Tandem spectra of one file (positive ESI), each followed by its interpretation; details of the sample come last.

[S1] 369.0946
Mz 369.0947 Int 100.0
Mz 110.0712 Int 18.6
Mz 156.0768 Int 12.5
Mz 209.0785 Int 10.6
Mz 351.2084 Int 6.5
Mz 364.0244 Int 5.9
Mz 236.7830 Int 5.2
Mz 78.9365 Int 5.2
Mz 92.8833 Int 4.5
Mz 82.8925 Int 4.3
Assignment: Best ion formula, uncertain: C18H18NaO7+. A better scan would help confirm this. RT 199 s.

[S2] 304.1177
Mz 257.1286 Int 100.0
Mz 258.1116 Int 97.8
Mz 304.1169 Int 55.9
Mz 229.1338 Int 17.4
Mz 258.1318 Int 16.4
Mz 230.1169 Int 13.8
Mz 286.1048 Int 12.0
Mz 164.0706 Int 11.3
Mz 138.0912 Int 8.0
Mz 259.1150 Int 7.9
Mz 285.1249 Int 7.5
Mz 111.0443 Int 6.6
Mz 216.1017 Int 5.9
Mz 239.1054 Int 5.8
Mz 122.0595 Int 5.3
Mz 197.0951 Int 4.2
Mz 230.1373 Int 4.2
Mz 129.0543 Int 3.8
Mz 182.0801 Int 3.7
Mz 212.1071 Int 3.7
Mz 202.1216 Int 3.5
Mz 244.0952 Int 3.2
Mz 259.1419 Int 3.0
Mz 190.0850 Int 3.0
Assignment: Mass differences fit CH2O2 to 258.1116, C2H2O3 to 230.1169. By mass alone: 138.0912 C8H12NO+, 122.0595 C7H8NO+, 111.0443 C6H7O2+. RT 199 s.

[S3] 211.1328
Mz 147.1167 Int 100.0 (C11H15+ (loss of CH2O2 + H2O))
Mz 81.0700 Int 56.9 (C6H9+)
Mz 105.0699 Int 35.7 (C8H9+)
Mz 119.0855 Int 34.8 (C9H11+ (loss of C3H8O3))
Mz 123.1166 Int 30.7 (C9H15+ (loss of C3H4O3))
Mz 175.1118 Int 28.1 (C12H15O+ (loss of 2 H2O))
Mz 157.1014 Int 26.4 (C12H13+ (loss of 3 H2O))
Mz 165.1273 Int 25.6 (C11H17O+ (loss of CH2O2))
Mz 193.1224 Int 25.5 (C12H17O2+ (loss of H2O))
Mz 91.0543 Int 25.2 (C7H7+)
Mz 97.0647 Int 23.2 (C6H9O+)
Mz 121.1009 Int 22.9 (C9H13+ (loss of C3H6O3))
Mz 93.0699 Int 20.4 (C7H9+)
Mz 83.0493 Int 20.0 (C5H7O+)
Mz 109.0646 Int 19.6 (C7H9O+)
Mz 67.0545 Int 16.4 (C5H7+)
Mz 133.1010 Int 16.3 (C10H13+ (loss of C2H6O3))
Mz 83.0856 Int 14.8 (C6H11+)
Mz 211.1324 Int 14.0 (C12H19O3+ precursor)
Mz 107.0855 Int 12.3 (C8H11+)
Mz 79.0545 Int 11.3 (C6H7+)
Mz 95.0854 Int 11.1 (C7H11+)
Mz 69.0701 Int 11.0 (C5H9+)
Mz 127.0750 Int 10.4 (C7H11O2+ (loss of C5H8O))
Mz 81.0336 Int 9.6 (C5H5O+)
Mz 55.0547 Int 9.1 (C4H7+)
Mz 183.0805 Int 8.9
Mz 129.0697 Int 8.7 (C10H9+ (loss of C2H10O3))
Mz 95.0489 Int 8.7 (C6H7O+)
Mz 55.0183 Int 8.1 (C3H3O+)
Mz 151.1115 Int 7.9 (C10H15O+ (loss of C2H4O2))
Mz 85.0649 Int 7.6 (C5H9O+)
Mz 131.0853 Int 6.5 (C10H11+ (loss of C2H8O3))
Mz 123.0804 Int 6.3 (C8H11O+ (loss of C4H8O2))
Mz 109.1009 Int 6.0 (C8H13+)
Mz 99.0801 Int 5.5 (C6H11O+)
Assignment: Tentatively the lipid FA 12:2;O2 (C12H20O4, [M+H-H2O]+). RT 200 s.

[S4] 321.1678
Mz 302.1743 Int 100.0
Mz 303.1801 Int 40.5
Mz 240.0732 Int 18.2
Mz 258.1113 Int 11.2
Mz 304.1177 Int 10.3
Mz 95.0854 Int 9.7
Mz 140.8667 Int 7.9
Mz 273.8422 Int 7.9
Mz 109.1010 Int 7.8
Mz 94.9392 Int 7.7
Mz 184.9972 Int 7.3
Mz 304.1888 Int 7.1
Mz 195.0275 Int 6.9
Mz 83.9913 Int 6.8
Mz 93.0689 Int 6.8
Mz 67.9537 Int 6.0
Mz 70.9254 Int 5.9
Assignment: By mass alone: 109.1010 C8H13+, 95.0854 C7H11+. RT 200 s.

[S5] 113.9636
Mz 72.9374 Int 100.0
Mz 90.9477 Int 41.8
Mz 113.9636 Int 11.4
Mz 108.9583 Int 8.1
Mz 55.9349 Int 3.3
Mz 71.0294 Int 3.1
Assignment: Likely iron adduct ion: FeC2H4NO+. RT 201 s.

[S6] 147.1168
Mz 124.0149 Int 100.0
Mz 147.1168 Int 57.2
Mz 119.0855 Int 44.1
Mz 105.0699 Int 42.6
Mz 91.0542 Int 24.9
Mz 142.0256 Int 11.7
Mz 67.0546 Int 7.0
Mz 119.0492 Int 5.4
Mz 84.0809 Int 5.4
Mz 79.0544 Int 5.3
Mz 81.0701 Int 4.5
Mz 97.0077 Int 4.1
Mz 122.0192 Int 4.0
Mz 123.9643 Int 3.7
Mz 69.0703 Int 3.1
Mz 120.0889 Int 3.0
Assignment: Ion formula C11H15+; adduct and structure open. Another ion of the same compound would help confirm this. RT 201 s.

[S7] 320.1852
Mz 302.1750 Int 100.0 (C18H24NO3+ (loss of H2O))
Mz 320.1855 Int 89.8 (C18H26NO4+ precursor)
Mz 239.0701 Int 55.4
Mz 211.0749 Int 20.5
Mz 274.1803 Int 6.8 (C17H24NO2+ (loss of CH2O2))
Mz 240.0734 Int 6.3
Mz 303.1805 Int 5.2
Mz 315.0512 Int 4.9
Mz 109.1014 Int 4.8 (C8H13+)
Mz 181.2255 Int 4.2
Mz 121.1010 Int 4.1 (C9H13+)
Mz 93.0705 Int 3.8
Mz 65.0740 Int 3.3
Assignment: C18H26NO4+; most likely C18H25NO4 as [M+H]+. No structure assigned. RT 201 s.

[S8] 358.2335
Mz 358.2333 Int 100.0 (C17H32N3O5+ precursor)
Mz 186.1487 Int 16.5 (C10H20NO2+)
Mz 340.2228 Int 8.2 (C17H30N3O4+ (loss of H2O))
Mz 326.2077 Int 6.8 (C16H28N3O4+ (loss of CH4O))
Mz 87.0442 Int 6.8 (C4H7O2+)
Mz 146.0923 Int 5.8 (C5H12N3O2+)
Mz 340.0640 Int 5.8
Mz 168.1385 Int 5.6 (C10H18NO+)
Mz 104.0704 Int 3.7 (C4H10NO2+)
Mz 86.0601 Int 2.1 (C4H8NO+)
Mz 172.1329 Int 2.0 (C9H18NO2+)
Mz 211.1441 Int 1.3 (C11H19N2O2+)
Mz 295.0946 Int 1.3
Mz 221.9138 Int 1.2
Mz 199.0612 Int 1.2
Mz 154.1236 Int 1.1
Mz 81.0698 Int 1.1 (C6H9+)
Mz 141.1834 Int 1.1
Mz 141.0874 Int 1.1
Mz 277.7952 Int 1.1
Mz 80.0857 Int 1.0
Assignment: Best ion formula, uncertain: C17H32N3O5+. A better scan would help confirm this. RT 201 s.

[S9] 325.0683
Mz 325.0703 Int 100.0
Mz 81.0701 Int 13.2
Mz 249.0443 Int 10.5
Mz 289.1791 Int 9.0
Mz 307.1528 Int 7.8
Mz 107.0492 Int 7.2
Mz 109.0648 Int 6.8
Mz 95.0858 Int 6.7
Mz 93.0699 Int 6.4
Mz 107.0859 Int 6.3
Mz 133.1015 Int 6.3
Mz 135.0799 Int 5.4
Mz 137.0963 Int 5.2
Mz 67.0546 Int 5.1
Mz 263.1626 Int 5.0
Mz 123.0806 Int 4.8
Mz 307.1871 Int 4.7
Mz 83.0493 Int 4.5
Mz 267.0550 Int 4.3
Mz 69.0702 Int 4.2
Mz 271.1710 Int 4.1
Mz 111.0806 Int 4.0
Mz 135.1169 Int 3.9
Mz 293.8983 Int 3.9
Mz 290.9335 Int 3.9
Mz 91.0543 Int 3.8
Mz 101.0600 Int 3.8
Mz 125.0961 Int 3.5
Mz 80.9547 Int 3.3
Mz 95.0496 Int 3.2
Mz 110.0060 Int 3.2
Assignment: By mass alone: 137.0963 C9H13O+, 125.0961 C8H13O+, 123.0806 C8H11O+, 111.0806 C7H11O+, 109.0648 C7H9O+, 107.0859 C8H11+, 107.0492 C7H7O+, 101.0600 C5H9O2+, 95.0858 C7H11+, 93.0699 C7H9+, 91.0543 C7H7+, 83.0493 C5H7O+, 81.0701 C6H9+, 69.0702 C5H9+, 67.0546 C5H7+. RT 202 s.

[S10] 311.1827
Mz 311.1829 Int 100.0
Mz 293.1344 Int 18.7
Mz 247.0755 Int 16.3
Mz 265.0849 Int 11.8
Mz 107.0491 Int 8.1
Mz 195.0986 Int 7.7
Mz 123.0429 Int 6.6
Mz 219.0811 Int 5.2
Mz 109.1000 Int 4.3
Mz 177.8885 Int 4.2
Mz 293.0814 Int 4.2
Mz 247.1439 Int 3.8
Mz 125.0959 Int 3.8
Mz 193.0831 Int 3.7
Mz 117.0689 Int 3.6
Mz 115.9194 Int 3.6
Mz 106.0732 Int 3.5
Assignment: By mass alone: 125.0959 C8H13O+, 107.0491 C7H7O+. RT 202 s.

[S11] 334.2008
Mz 334.2012 Int 100.0 (C19H28NO4+ precursor)
Mz 230.1540 Int 44.1 (C15H20NO+)
Mz 87.0442 Int 21.0 (C4H7O2+)
Mz 248.1645 Int 16.6 (C15H22NO2+ (loss of C4H6O2))
Mz 231.1576 Int 4.2
Mz 297.1014 Int 3.9
Mz 202.1590 Int 3.7 (C14H20N+)
Mz 317.1731 Int 2.2
Mz 269.1072 Int 2.1
Mz 298.1066 Int 2.0
Mz 282.3350 Int 2.0
Mz 270.1094 Int 1.9
Mz 211.8885 Int 1.8
Mz 210.1143 Int 1.8
Mz 315.2360 Int 1.8
Mz 164.8024 Int 1.7
Mz 81.0698 Int 1.7
Mz 85.0650 Int 1.6
Mz 75.9384 Int 1.5
Mz 106.9722 Int 1.5
Mz 61.0315 Int 1.4
Assignment: Ion formula C19H28NO4+; adduct and structure open. A better scan would help confirm this. RT 202 s.
Candidates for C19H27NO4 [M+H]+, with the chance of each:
  CCCCCCc1cc2c(cc1OC(C)(C)C(=O)O)C(=NO)CC2 10%
  CCCCCCc1cc2c(cc1OCCCC(=O)O)C(=NO)CC2 5%
  CCC(Oc1ccc(CC(=NO)C2CCCCC2)cc1C)C(=O)O 3%
  not listed 82%

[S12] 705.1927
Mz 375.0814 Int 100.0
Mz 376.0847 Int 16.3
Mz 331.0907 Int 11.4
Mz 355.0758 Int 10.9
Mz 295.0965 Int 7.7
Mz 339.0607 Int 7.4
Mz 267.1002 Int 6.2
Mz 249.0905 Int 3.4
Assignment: Candidate ion formulas, none certain: C36H37N2O9S2+, score 0.22. RT 203 s.

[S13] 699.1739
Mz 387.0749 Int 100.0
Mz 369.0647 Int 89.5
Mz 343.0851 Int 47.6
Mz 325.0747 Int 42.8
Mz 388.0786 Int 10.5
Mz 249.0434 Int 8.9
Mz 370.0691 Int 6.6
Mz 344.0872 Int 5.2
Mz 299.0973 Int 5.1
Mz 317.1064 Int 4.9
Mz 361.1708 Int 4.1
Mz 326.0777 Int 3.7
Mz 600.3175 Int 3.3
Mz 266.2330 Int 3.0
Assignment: Candidate ion formulas, none certain: C34H35O14S+, score 0.25. RT 204 s.

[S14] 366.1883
Mz 348.1782 Int 100.0 (C17H27NNaO5+ (loss of H2O))
Mz 366.1907 Int 16.0 (C17H29NNaO6+ precursor)
Mz 349.1801 Int 9.0
Assignment: Best ion formula, uncertain: C17H29NNaO6+. Another ion of the same compound would help confirm this. RT 205 s.

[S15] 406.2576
Mz 406.2603 Int 100.0 (C23H36NO5+ precursor)
Mz 288.1957 Int 30.5 (C18H26NO2+)
Mz 306.2066 Int 15.1 (C18H28NO3+)
Mz 55.0547 Int 7.4 (C4H7+)
Mz 82.8749 Int 4.9
Mz 155.8883 Int 4.7
Mz 56.0611 Int 4.2
Assignment: Best ion formula, uncertain: C23H36NO5+. A better scan would help confirm this. RT 206 s.

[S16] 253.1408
Mz 107.0491 Int 100.0 (C7H7O+)
Mz 253.1419 Int 40.5 (C12H22NaO4+ precursor)
Mz 133.0650 Int 15.7 (C9H9O+)
Mz 159.0804 Int 12.9
Mz 145.0647 Int 12.4
Mz 69.0338 Int 8.4 (C4H5O+)
Mz 97.0648 Int 6.7 (C6H9O+)
Mz 81.0700 Int 6.5 (C6H9+)
Mz 108.0524 Int 6.4
Mz 133.1011 Int 5.8 (C10H13+)
Mz 235.1677 Int 5.5
Mz 235.1318 Int 5.3
Mz 147.1173 Int 4.8 (C11H15+)
Mz 121.0649 Int 4.1 (C8H9O+)
Mz 95.0852 Int 3.7
Mz 58.0403 Int 3.3
Mz 91.0547 Int 3.0
Assignment: Best ion formula, uncertain: C12H22NaO4+. This spectrum alone may not be enough to confirm it. RT 206 s.

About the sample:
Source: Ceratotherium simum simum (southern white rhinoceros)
MS platform: Q Exactive
Preparation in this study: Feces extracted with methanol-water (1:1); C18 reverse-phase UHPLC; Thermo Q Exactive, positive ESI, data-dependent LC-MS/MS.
This injection: method: C18 reverse phase, positive ESI, Q Exactive; material: feces; setting: zoo; health: healthy; sex: female; extract: methanol-water (1:1); latitude and longitude as deposited: 32.88 N, 117.23 W
Study: SD Zoo - Rhino fecal samples 2019
Tags: Rhino, fecal
